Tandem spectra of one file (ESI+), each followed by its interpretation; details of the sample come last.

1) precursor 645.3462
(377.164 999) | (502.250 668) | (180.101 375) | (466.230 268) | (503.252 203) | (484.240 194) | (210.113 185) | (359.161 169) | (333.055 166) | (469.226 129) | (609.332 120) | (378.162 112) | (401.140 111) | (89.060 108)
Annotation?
Small ions: 89.060 C4H9O2+. Formula candidates: C31H54N2O10P+ 0.18. tR 4.3 min.

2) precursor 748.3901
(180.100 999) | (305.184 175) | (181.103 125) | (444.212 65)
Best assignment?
Formula candidates: C36H62NO13S+ 0.14. tR 4.4 min.

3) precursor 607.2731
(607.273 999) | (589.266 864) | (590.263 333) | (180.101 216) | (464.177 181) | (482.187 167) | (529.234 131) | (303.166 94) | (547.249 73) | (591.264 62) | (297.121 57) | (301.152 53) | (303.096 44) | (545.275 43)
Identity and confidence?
Ion formula probably C31H43O12+. The call may need more than this one scan. tR 4.5 min.

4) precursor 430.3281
(430.327 999) C27H44NO3+ precursor | (128.069 401) C6H10NO2+ | (273.218 161) C19H29O+ | (161.130 156) | (255.206 130) | (180.099 70) | (168.104 64) | (121.062 54) | (215.180 53) C16H23+ | (126.083 49) | (185.132 48) C14H17+ | (412.313 47) | (154.125 47) | (140.106 47) C8H14NO+
Annotation?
Ion formula probably C27H44NO3+. (p = 0.80). tR 4.5 min.

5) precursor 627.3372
(377.173 999) C24H25O4+ | (502.256 403) | (378.175 199) | (180.102 191) | (484.246 149) | (466.238 120) | (467.235 112) C23H35N2O8+ | (303.171 100) | (301.155 85) C17H21N2O3+ | (379.178 82) | (359.164 78) C24H23O3+ | (327.134 74) | (503.261 73) | (363.157 46)
Identity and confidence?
C33H47N4O8+; most likely C33H46N4O8 as [M+H]+. No structure assigned. (p = 0.75). tR 4.6 min.

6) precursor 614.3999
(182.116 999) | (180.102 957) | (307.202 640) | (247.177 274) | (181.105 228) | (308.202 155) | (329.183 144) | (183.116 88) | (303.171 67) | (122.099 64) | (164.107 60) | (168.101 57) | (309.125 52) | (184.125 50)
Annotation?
Formula candidates: C36H56NO7+ 0.30. tR 4.7 min.

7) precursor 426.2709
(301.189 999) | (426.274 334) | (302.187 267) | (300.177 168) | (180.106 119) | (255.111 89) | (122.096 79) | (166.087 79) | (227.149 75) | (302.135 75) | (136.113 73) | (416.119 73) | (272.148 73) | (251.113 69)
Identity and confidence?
Small ions: 136.113 C9H14N+, 122.096 C8H12N+. tR 4.7 min.

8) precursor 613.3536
(180.101 999) | (181.103 170) | (303.168 113) C17H23N2O3+ | (305.184 106) C17H25N2O3+ | (304.171 52) | (347.162 40) | (346.168 38) | (182.112 34) | (594.326 34)
Which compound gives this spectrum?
Ion formula probably C33H49N4O7+. (p = 0.70). tR 4.7 min.

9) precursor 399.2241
(168.101 999) C9H14NO2+ | (107.049 640) C7H7O+ | (108.080 431) C7H10N+ | (150.090 277) C9H12NO+ | (274.140 125) | (214.120 88) | (108.052 82) | (169.103 81) | (180.098 75) | (233.161 63) | (109.084 56) | (126.089 50) | (275.169 49) | (122.094 38)
What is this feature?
C23H31N2O4+; most likely C23H30N2O4 as [M+H]+. No structure assigned. (p = 0.81). tR 4.8 min.

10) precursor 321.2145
(136.111 999) C9H14N+ | (196.132 627) C11H18NO2+ | (178.121 200) C11H16NO+ | (197.136 174) | (137.113 115) | (120.085 115) | (133.099 106) | (167.088 91) | (127.051 79) | (105.070 57) C8H9+ | (135.104 57) | (93.068 56) | (201.090 50) | (168.105 48)
Annotation?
Ion formula probably C18H29N2O3+. (p = 0.66). tR 4.8 min.

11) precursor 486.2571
(361.174 999) C19H25N2O5+ | (486.254 713) C26H36N3O6+ precursor | (345.138 428) | (346.145 418) | (180.100 347) | (140.105 223) | (182.080 212) C9H12NO3+ | (362.173 160) | (343.158 157) | (303.164 147) | (329.148 144) C18H21N2O4+ | (261.102 121) C17H13N2O+ | (286.121 109) | (150.090 104) C9H12NO+
Identity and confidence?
C26H36N3O6+; most likely C26H35N3O6 as [M+H]+. No structure assigned. This scan alone may not settle the call. (p = 0.71). tR 4.9 min.

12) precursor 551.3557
(426.272 999) C25H36N3O3+ | (301.187 653) C13H25N4O4+ | (551.354 369) C32H47N4O4+ precursor | (427.275 274) | (300.179 213) | (302.189 105) | (299.172 98) C13H23N4O4+ | (428.276 51) | (180.100 38)
Annotation?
Ion formula probably C32H47N4O4+. (p = 0.50). tR 5.0 min.

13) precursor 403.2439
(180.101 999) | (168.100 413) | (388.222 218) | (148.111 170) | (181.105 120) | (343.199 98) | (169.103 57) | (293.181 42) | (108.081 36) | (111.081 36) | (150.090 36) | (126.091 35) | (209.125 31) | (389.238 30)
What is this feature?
Small ions: 148.111 C10H14N+. tR 5.1 min.

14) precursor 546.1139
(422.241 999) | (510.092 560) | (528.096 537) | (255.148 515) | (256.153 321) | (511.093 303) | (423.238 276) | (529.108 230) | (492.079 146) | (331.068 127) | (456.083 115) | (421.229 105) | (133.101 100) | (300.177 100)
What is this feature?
Composition C27H20N3O10+; not identified further. This scan alone may not settle the call. tR 5.4 min.

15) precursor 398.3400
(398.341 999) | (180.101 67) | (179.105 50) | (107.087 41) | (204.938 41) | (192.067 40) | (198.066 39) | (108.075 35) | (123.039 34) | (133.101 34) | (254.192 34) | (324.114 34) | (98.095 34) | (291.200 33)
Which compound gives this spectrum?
Ion formula probably C27H44NO+. This ion alone may not settle the call. tR 5.4 min.

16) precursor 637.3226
(345.144 999) C18H21N2O5+ | (180.102 277) | (346.147 197) | (347.152 63) | (270.146 39) | (223.091 36) | (315.175 35) | (165.052 34) | (182.105 33) | (522.328 32) | (390.106 32) | (242.145 31) | (278.124 31) | (176.117 30)
Identity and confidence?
Ion formula probably C34H45N4O8+. (p = 0.64). tR 5.6 min.

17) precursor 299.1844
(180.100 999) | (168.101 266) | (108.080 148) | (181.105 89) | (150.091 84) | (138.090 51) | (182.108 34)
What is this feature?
Formula candidates: C17H23N4O+ 0.45. tR 5.7 min.

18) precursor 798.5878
(391.281 999) C24H39O4+ | (373.270 519) C24H37O3+ | (413.265 264) C26H37O4+ | (392.280 224) C23H38NO4+ | (355.261 180) C24H35O2+ | (374.273 129) | (409.179 81) C28H25O3+ | (309.251 75) | (356.257 62) C23H34NO2+ | (393.279 48) C27H37O2+ | (408.294 44) C20H42NO7+ | (411.249 35) | (426.208 32)
Identity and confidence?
Ion formula probably C48H80NO8+. This ion alone may not settle the call. (p = 0.57). tR 6.0 min.

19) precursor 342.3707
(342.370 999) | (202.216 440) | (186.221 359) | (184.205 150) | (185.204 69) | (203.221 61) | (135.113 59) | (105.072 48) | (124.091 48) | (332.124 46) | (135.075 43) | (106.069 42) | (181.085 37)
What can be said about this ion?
Formula candidates: C22H48NO+ 0.48. tR 6.3 min.

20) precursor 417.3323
(137.059 999) C8H9O2+ | (136.040 141) | (232.092 100) | (161.132 90) C12H17+ | (109.102 83) C8H13+ | (135.114 83) | (109.063 77) | (108.045 76) | (138.060 73) | (163.146 61) | (191.102 59) | (81.070 59) C6H9+ | (213.107 54) | (357.280 53) C24H37O2+ loss of C3H8O
Annotation?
Ion formula probably C27H45O3+. (p = 0.77). tR 7.5 min.

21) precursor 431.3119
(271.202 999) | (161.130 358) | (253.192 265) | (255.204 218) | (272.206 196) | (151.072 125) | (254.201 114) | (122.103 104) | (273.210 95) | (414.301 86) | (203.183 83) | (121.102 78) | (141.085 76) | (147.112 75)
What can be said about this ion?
Ion formula probably C27H43O4+. Some main peaks are unassigned, so the spectrum may be mixed. tR 7.5 min.

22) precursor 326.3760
(326.376 999) C22H48N+ precursor | (186.221 753) C12H28N+ | (187.226 157) | (79.057 72) | (119.086 62) | (184.213 44) | (110.067 43) | (195.096 43) | (95.083 38) | (123.077 38) | (205.160 38) | (97.103 37) | (175.157 37) | (202.098 35)
What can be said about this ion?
[M]+ of C22H48N; probably Didecyl-dimethylammonium, CCCCCCCCCC[N+](C)(C)CCCCCCCCCC or a near isomer. (p = 0.89). tR 8.3 min.
Structure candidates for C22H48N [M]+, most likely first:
Didecyl-dimethylammonium, CCCCCCCCCC[N+](C)(C)CCCCCCCCCC, p=89%
not listed, p=11%

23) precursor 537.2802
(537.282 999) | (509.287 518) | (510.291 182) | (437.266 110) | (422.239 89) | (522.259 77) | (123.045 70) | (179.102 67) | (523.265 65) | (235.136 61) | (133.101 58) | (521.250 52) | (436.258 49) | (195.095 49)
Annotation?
Precursor loses CO to 509.287. Small ions: 133.101 C10H13+. tR 8.4 min.

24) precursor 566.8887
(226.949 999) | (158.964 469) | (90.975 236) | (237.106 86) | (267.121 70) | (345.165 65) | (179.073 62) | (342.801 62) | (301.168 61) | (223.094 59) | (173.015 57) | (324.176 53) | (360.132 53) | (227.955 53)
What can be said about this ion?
Likely inorganic or metal-containing ion. (p = 0.80). tR 13.2 min.

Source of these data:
Organisms in the study include: Homo sapiens, Bacteria
MS platform: Orbitrap Fusion
Preparation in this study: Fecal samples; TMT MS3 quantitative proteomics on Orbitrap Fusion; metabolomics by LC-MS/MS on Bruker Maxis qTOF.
Study: UC Severity Multiomics MSV000082094
Tags: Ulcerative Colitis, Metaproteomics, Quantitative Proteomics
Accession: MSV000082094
